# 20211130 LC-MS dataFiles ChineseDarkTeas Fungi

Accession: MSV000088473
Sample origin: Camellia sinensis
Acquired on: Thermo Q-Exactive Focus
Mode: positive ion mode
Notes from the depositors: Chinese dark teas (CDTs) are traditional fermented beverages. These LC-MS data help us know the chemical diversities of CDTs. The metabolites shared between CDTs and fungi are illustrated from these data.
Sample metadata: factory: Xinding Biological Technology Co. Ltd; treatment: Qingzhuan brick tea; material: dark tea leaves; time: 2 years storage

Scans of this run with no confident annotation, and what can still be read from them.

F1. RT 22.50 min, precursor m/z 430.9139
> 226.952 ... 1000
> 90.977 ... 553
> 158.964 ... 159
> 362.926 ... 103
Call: Likely inorganic or metal-containing ion.

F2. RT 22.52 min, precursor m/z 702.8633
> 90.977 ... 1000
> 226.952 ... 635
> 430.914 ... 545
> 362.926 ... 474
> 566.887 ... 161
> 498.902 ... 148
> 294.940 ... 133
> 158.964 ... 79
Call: Probably not a sample metabolite as such: salt cluster ion, C10H10O20Na11+.

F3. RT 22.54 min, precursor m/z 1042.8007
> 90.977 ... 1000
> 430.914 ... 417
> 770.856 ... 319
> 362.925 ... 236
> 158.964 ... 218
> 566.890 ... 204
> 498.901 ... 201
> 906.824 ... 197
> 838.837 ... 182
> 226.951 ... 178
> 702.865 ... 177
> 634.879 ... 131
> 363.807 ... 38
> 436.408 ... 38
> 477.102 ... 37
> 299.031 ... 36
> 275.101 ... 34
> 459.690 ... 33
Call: Probably not a sample metabolite as such: salt cluster ion, C15H13O28F3Na15+.

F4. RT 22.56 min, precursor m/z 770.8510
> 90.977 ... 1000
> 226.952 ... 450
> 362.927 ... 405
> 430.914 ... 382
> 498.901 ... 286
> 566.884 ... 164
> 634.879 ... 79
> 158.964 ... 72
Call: Probably not a sample metabolite as such: salt cluster ion, C11H7O18F6Na10+.

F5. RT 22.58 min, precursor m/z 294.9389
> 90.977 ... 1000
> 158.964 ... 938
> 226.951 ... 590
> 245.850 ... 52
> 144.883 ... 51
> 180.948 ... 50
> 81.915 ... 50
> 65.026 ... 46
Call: Likely inorganic or metal-containing ion.

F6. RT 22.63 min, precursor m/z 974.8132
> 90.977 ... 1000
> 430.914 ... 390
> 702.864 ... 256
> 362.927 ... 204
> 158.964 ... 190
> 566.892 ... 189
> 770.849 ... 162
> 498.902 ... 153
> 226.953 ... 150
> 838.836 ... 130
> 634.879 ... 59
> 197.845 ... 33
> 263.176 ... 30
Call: Probably not a sample metabolite as such: salt cluster ion, C14H14O28Na15+.

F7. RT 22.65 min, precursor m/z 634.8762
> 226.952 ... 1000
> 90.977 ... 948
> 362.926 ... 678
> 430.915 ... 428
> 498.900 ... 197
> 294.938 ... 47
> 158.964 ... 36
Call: Likely inorganic or metal-containing ion.

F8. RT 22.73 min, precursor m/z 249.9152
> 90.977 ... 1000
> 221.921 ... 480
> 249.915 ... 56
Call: Likely inorganic or metal-containing ion. A better scan would help confirm this.
